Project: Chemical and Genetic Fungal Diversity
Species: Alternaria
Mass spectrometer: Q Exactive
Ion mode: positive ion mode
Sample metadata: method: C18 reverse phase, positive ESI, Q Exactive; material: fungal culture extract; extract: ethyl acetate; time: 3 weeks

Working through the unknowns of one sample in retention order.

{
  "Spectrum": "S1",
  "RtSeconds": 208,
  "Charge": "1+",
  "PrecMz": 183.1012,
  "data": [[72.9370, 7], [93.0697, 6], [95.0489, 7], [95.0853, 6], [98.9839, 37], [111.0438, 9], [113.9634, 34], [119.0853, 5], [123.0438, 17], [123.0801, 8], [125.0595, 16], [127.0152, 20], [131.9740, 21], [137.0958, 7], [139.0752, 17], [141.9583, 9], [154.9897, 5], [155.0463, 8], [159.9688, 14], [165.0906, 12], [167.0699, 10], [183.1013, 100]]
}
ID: C10H15O3+; most likely C10H14O3 as [M+H]+. No structure assigned.

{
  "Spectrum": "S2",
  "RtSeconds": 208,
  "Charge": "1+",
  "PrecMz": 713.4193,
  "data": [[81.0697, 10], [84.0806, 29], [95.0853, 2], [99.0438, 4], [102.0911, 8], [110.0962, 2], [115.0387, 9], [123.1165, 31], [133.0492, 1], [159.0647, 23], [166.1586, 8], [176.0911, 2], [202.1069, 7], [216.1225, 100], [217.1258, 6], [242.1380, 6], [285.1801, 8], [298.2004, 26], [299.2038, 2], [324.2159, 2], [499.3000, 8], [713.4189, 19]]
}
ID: Tentative composition C36H61N2O12+.
Peaks:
  m/z 81.0697 C6H9+
  m/z 84.0806 C5H10N+
  m/z 102.0911 C5H12NO+
  m/z 115.0387 C5H7O3+
  m/z 123.1165 C9H15+
  m/z 159.0647 C7H11O4+
  m/z 166.1586 C11H20N+
  m/z 202.1069 C9H16NO4+
  m/z 216.1225 C10H18NO4+
  m/z 242.1380 C12H20NO4+
  m/z 285.1801 C14H25N2O4+
  m/z 298.2004 C16H28NO4+
  m/z 499.3000 C25H43N2O8+
  m/z 713.4189 precursor

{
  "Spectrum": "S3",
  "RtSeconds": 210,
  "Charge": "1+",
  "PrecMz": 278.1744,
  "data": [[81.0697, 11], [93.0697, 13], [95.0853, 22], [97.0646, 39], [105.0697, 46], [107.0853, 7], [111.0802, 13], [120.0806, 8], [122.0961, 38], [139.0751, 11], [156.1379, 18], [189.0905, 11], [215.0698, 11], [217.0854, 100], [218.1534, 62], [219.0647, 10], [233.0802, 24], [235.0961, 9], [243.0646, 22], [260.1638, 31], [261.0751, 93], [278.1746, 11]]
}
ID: Composition C16H24NO3+; not identified further.
Peaks:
  m/z 81.0697 C6H9+
  m/z 93.0697 C7H9+
  m/z 95.0853 C7H11+
  m/z 97.0646 C6H9O+
  m/z 105.0697 C8H9+
  m/z 107.0853 C8H11+
  m/z 111.0802 C7H11O+
  m/z 120.0806 C8H10N+
  m/z 122.0961 C8H12N+
  m/z 139.0751 C8H11O2+
  m/z 156.1379 C9H18NO+
  m/z 189.0905 C12H13O2+ (C4H11NO lost)
  m/z 218.1534 C14H20NO+ (C2H4O2 lost)
  m/z 260.1638 C16H22NO2+ (H2O lost)
  m/z 278.1746 precursor

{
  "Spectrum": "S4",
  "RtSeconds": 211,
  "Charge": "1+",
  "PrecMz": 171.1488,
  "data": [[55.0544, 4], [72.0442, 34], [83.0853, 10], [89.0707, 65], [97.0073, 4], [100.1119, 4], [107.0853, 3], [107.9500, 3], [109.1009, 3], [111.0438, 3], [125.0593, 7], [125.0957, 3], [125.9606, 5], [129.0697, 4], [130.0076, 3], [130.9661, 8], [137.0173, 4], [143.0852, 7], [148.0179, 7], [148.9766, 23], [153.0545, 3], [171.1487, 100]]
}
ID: C9H19N2O+; most likely C9H18N2O as [M+H]+. No structure assigned.
Peaks:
  m/z 55.0544 C4H7+
  m/z 72.0442 C3H6NO+ (C6H13N lost)
  m/z 83.0853 C6H11+ (C3H8N2O lost)
  m/z 89.0707 C3H9N2O+ (C6H10 lost)
  m/z 100.1119 C6H14N+ (C3H5NO lost)
  m/z 107.0853 C8H11+ (CH8N2O lost)
  m/z 109.1009 C8H13+ (CH6N2O lost)
  m/z 125.0957 C8H13O+ (CH6N2 lost)
  m/z 171.1487 precursor
Structure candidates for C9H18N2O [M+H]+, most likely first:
  48% 3-Cyclohexyl-1,1-dimethylurea, CN(C)C(=O)NC1CCCCC1
  52% other

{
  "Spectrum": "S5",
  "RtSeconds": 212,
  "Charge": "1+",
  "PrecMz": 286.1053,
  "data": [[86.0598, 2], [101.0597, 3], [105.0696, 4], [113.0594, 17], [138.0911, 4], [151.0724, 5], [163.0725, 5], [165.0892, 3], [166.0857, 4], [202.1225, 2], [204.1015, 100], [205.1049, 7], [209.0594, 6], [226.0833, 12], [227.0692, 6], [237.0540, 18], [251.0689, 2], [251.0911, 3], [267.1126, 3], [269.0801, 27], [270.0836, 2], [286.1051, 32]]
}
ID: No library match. Formula: undetermined. Precursor loses C2H4O2 to 226.0833. Low-mass fragments fit 113.0594 C6H9O2+.

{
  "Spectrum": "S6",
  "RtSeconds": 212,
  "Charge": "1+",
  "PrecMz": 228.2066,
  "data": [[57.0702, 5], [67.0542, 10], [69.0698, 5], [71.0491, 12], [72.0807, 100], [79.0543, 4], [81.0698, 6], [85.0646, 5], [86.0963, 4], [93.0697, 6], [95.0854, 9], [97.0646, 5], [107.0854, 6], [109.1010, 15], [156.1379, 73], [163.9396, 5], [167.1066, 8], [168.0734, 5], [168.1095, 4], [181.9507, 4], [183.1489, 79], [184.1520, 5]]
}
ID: Composition C12H26N3O+; not identified further. This scan alone may not settle the call.
Peaks:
  m/z 57.0702 C4H9+
  m/z 67.0542 C5H7+
  m/z 69.0698 C5H9+
  m/z 71.0491 C4H7O+
  m/z 72.0807 C4H10N+
  m/z 79.0543 C6H7+
  m/z 81.0698 C6H9+
  m/z 85.0646 C5H9O+
  m/z 86.0963 C5H12N+
  m/z 93.0697 C7H9+
  m/z 95.0854 C7H11+
  m/z 97.0646 C6H9O+
  m/z 107.0854 C8H11+
  m/z 109.1010 C8H13+
  m/z 156.1379 C9H18NO+ (C3H8N2 lost)
  m/z 183.1489 C10H19N2O+ (C2H7N lost)

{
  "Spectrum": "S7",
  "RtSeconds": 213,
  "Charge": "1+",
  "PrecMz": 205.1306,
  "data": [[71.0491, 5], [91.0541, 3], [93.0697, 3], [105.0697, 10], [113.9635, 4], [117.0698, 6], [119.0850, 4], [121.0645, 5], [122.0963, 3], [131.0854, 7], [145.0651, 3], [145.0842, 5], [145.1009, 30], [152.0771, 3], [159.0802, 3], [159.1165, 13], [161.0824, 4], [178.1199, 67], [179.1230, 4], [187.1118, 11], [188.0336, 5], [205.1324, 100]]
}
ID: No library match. Formula: undetermined. Precursor loses HCN to 178.1199. Low-mass fragments fit 93.0697 C7H9+, 71.0491 C4H7O+.

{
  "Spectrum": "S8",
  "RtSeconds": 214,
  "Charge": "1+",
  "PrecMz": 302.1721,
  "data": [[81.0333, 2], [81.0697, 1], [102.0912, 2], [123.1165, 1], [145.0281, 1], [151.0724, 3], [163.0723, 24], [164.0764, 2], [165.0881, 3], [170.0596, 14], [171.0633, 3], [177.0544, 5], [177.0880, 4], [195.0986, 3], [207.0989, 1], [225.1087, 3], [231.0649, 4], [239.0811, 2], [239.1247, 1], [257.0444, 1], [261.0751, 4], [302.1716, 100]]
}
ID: Tentative composition C16H25NNaO3+.
Peaks:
  m/z 81.0333 C5H5O+
  m/z 81.0697 C6H9+
  m/z 102.0912 C5H12NO+
  m/z 123.1165 C9H15+
  m/z 145.0281 C9H5O2+
  m/z 151.0724 C7H12NaO2+
  m/z 163.0723 C8H12NaO2+
  m/z 165.0881 C8H14NaO2+
  m/z 177.0544 C10H9O3+
  m/z 177.0880 C9H14NaO2+
  m/z 195.0986 C9H16NaO3+
  m/z 207.0989 C10H16NaO3+ (C6H9N lost)
  m/z 302.1716 precursor

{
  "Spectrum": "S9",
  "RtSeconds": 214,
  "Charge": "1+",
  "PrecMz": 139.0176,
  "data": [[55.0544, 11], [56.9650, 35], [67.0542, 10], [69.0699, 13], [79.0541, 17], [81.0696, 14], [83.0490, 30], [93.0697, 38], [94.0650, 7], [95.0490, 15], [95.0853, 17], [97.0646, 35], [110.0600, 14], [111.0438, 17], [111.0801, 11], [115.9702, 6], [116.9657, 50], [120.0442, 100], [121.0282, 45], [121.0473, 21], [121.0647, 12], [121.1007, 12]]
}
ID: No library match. Formula: undetermined. Low-mass fragments fit 55.0544 C4H7+.

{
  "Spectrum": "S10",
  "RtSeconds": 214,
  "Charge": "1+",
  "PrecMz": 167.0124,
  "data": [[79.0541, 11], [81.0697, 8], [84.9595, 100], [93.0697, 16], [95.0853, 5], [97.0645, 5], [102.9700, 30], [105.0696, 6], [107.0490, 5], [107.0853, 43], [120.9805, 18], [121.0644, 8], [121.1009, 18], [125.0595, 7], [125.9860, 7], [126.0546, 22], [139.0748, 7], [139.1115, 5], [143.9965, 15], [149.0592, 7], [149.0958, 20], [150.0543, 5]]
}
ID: Likely inorganic or metal-containing ion. This scan alone may not settle the call.

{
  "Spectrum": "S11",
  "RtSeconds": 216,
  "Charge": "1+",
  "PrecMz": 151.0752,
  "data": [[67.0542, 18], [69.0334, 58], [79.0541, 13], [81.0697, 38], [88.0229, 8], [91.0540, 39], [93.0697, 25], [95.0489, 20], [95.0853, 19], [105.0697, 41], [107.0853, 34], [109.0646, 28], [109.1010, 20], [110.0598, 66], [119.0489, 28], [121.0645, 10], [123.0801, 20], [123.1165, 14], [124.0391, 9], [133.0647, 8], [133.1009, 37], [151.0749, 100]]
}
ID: Composition C9H11O2+; not identified further. Possibly formed in the source.
Peaks:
  m/z 67.0542 C5H7+ (C4H4O2 lost)
  m/z 69.0334 C4H5O+ (C5H6O lost)
  m/z 79.0541 C6H7+ (C3H4O2 lost)
  m/z 81.0697 C6H9+ (C3H2O2 lost)
  m/z 91.0540 C7H7+ (C2H4O2 lost)
  m/z 93.0697 C7H9+ (C2H2O2 lost)
  m/z 95.0489 C6H7O+ (C3H4O lost)
  m/z 95.0853 C7H11+ (C2O2 lost)
  m/z 105.0697 C8H9+ (CH2O2 lost)
  m/z 107.0853 C8H11+ (CO2 lost)
  m/z 109.0646 C7H9O+ (C2H2O lost)
  m/z 119.0489 C8H7O+ (CH4O lost)
  m/z 121.0645 C8H9O+ (CH2O lost)
  m/z 123.0801 C8H11O+ (CO lost)
  m/z 133.0647 C9H9O+ (H2O lost)
  m/z 151.0749 precursor

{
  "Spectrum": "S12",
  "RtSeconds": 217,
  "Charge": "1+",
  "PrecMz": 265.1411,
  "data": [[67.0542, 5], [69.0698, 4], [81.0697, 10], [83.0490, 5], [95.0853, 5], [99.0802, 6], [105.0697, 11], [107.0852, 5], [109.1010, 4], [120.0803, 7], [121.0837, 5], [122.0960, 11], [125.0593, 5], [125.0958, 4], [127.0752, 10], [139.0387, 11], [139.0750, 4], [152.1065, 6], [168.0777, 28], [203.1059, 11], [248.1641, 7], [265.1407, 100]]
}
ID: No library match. Formula: undetermined. Low-mass fragments fit 127.0752 C7H11O2+, 125.0958 C8H13O+, 125.0593 C7H9O2+, 122.0960 C8H12N+, 120.0803 C8H10N+, 109.1010 C8H13+, 107.0852 C8H11+, 99.0802 C6H11O+, 95.0853 C7H11+, 83.0490 C5H7O+, 81.0697 C6H9+, 69.0698 C5H9+, 67.0542 C5H7+. Possible markers: 120.0803 (phenylalanine immonium).

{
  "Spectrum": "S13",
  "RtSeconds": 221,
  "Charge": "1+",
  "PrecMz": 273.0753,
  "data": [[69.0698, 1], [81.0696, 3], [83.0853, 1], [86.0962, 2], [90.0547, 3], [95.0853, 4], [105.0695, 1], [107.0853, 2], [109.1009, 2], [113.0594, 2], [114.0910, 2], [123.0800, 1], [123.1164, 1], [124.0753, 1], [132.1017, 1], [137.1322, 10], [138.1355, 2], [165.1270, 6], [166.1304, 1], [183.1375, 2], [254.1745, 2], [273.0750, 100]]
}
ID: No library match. Formula: undetermined. Low-mass fragments fit 132.1017 C6H14NO2+, 124.0753 C7H10NO+, 114.0910 C6H12NO+, 105.0695 C8H9+, 90.0547 C3H8NO2+, 86.0962 C5H12N+, 69.0698 C5H9+. Possible markers: 86.0962 (leucine or isoleucine immonium).

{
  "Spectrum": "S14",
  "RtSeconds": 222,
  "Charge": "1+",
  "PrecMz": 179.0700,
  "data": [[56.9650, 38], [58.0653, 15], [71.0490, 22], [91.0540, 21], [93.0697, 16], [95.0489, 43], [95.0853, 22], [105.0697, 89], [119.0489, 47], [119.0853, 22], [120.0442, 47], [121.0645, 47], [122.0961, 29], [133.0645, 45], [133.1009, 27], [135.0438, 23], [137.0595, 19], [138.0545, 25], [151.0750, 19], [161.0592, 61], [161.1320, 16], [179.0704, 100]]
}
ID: C10H11O3+; most likely C10H10O3 as [M+H]+. No structure assigned.
Peaks:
  m/z 71.0490 C4H7O+
  m/z 91.0540 C7H7+ (C3H4O3 lost)
  m/z 93.0697 C7H9+ (C3H2O3 lost)
  m/z 95.0489 C6H7O+ (C4H4O2 lost)
  m/z 95.0853 C7H11+ (C3O3 lost)
  m/z 105.0697 C8H9+ (C2H2O3 lost)
  m/z 119.0489 C8H7O+ (C2H4O2 lost)
  m/z 121.0645 C8H9O+ (C2H2O2 lost)
  m/z 133.0645 C9H9O+ (CH2O2 lost)
  m/z 135.0438 C8H7O2+ (C2H4O lost)
  m/z 137.0595 C8H9O2+ (C2H2O lost)
  m/z 151.0750 C9H11O2+ (CO lost)
  m/z 161.0592 C10H9O2+ (H2O lost)
  m/z 179.0704 precursor

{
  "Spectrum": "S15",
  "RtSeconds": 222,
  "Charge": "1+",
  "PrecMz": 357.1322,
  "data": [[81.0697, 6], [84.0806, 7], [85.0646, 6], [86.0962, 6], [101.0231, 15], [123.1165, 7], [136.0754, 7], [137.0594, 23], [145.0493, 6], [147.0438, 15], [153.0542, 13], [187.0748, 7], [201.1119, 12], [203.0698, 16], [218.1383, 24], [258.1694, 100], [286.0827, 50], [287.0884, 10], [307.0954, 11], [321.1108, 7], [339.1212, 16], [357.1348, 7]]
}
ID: C20H21O6+; most likely C20H20O6 as [M+H]+. No structure assigned.
Peaks:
  m/z 81.0697 C6H9+
  m/z 85.0646 C5H9O+
  m/z 101.0231 C4H5O3+
  m/z 123.1165 C9H15+
  m/z 137.0594 C8H9O2+
  m/z 145.0493 C6H9O4+
  m/z 147.0438 C9H7O2+
  m/z 153.0542 C8H9O3+
  m/z 187.0748 C12H11O2+
  m/z 203.0698 C12H11O3+
  m/z 286.0827 C16H14O5+•
  m/z 307.0954 C19H15O4+ (CH6O2 lost)
  m/z 321.1108 C20H17O4+ (2 H2O lost)
  m/z 339.1212 C20H19O5+ (H2O lost)
  m/z 357.1348 precursor
Structure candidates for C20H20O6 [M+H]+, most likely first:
  33% Pluviatilol, COc1cc(C2OCC3C(c4ccc5c(c4)OCO5)OCC23)ccc1O
  6% Balanophonin, COc1cc(C2Oc3c(OC)cc(C=CC=O)cc3C2CO)ccc1O
  6% COc1cc(C2Oc3c(OC)ccc(C=CC=O)c3C2CO)ccc1O
  55% other

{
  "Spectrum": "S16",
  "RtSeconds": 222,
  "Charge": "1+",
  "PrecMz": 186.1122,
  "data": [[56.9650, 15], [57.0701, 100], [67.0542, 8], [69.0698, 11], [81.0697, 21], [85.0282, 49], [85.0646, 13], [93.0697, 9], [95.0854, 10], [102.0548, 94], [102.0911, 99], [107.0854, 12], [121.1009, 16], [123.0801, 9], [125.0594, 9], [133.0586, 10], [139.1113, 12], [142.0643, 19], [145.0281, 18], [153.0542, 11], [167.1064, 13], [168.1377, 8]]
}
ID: C9H16NO3+; most likely C9H15NO3 as [M+H]+. No structure assigned.
Peaks:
  m/z 57.0701 C4H9+
  m/z 67.0542 C5H7+
  m/z 69.0698 C5H9+
  m/z 81.0697 C6H9+
  m/z 85.0282 C4H5O2+
  m/z 85.0646 C5H9O+
  m/z 93.0697 C7H9+ (C2H7NO3 lost)
  m/z 95.0854 C7H11+ (C2H5NO3 lost)
  m/z 102.0548 C4H8NO2+ (C5H8O lost)
  m/z 102.0911 C5H12NO+ (C4H4O2 lost)
  m/z 107.0854 C8H11+ (CH5NO3 lost)
  m/z 123.0801 C8H11O+ (CH5NO2 lost)
  m/z 125.0594 C7H9O2+ (C2H7NO lost)

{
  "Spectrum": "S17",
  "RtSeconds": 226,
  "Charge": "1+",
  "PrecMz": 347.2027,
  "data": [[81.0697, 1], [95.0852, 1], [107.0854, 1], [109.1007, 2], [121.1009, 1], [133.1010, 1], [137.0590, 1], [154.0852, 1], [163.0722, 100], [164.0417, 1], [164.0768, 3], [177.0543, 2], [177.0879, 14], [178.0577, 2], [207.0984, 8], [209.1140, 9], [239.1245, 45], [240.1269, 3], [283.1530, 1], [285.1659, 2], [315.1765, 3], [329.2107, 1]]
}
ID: [M+H]+ of C13H26N6O5; best candidate, uncertain: COCNc1nc(N(COC)COC)nc(N(COC)COC)n1. Likely class: Triazines.
Peaks:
  m/z 163.0722 C6H7N6+
  m/z 177.0879 C7H9N6+
Structure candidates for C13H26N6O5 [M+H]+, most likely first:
  69% COCNc1nc(N(COC)COC)nc(N(COC)COC)n1
  31% other

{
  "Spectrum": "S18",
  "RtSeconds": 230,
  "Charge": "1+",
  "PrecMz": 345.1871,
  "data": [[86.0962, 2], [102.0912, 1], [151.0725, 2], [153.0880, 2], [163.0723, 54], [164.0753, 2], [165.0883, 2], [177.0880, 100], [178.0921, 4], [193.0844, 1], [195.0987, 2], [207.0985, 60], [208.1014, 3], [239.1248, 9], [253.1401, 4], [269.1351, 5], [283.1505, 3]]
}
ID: Tentative composition C15H30NaO7+. This ion alone may not settle the call.
Peaks:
  m/z 239.1248 C11H20NaO4+
  m/z 269.1351 C12H22NaO5+ (C3H8O2 lost)

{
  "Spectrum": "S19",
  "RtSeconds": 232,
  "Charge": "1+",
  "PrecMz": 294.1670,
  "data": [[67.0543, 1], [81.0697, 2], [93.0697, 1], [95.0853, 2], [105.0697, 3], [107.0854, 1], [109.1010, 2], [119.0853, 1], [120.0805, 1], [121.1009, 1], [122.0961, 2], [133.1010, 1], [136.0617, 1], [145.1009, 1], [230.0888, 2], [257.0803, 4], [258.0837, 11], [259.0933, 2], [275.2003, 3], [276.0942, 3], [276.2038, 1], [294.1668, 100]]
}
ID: Composition C14H25NNaO4+; not identified further. This ion alone may not settle the call.

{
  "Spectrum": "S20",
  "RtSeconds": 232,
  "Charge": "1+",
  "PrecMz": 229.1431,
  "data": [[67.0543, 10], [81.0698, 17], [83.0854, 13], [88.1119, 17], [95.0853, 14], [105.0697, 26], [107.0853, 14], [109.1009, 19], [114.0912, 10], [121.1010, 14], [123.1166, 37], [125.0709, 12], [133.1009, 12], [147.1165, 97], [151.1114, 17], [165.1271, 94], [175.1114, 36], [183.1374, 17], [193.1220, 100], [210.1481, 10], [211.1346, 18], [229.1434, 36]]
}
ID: Tentatively the lipid FA 12:2;O2 (C12H20O4, [M+H]+).
Peaks:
  m/z 67.0543 C5H7+
  m/z 81.0698 C6H9+
  m/z 83.0854 C6H11+
  m/z 95.0853 C7H11+
  m/z 105.0697 C8H9+
  m/z 107.0853 C8H11+
  m/z 109.1009 C8H13+
  m/z 123.1166 C9H15+
  m/z 133.1009 C10H13+ (C2H8O4 lost)
  m/z 147.1165 C11H15+ (CH6O4 lost)
  m/z 151.1114 C10H15O+ (C2H6O3 lost)
  m/z 165.1271 C11H17O+ (CH2O2 + H2O lost)
  m/z 175.1114 C12H15O+ (3 H2O lost)
  m/z 183.1374 C11H19O2+ (CH2O2 lost)
  m/z 193.1220 C12H17O2+ (2 H2O lost)
  m/z 229.1434 precursor

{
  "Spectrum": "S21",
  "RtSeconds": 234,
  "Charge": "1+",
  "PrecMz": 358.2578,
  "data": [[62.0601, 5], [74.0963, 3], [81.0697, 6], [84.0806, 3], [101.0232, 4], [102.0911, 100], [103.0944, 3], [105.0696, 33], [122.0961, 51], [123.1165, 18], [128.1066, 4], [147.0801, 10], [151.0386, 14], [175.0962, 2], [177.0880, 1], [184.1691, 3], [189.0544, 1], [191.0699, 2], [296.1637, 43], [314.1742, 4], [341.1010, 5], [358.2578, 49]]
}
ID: Tentative composition C19H36NO5+.
Peaks:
  m/z 62.0601 C2H8NO+
  m/z 81.0697 C6H9+
  m/z 101.0232 C4H5O3+
  m/z 102.0911 C5H12NO+
  m/z 105.0696 C8H9+
  m/z 122.0961 C8H12N+
  m/z 123.1165 C9H15+
  m/z 128.1066 C7H14NO+
  m/z 147.0801 C10H11O+
  m/z 151.0386 C8H7O3+
  m/z 358.2578 precursor

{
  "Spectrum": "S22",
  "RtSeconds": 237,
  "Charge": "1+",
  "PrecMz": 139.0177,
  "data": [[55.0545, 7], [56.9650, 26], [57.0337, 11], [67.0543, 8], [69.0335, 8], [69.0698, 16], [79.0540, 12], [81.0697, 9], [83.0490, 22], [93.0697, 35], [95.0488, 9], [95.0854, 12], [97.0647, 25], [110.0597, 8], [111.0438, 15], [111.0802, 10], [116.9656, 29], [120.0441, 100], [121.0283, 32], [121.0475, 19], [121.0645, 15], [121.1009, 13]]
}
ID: Likely calcium adduct ion: CaC4H7N2O+. This scan alone may not settle the call.
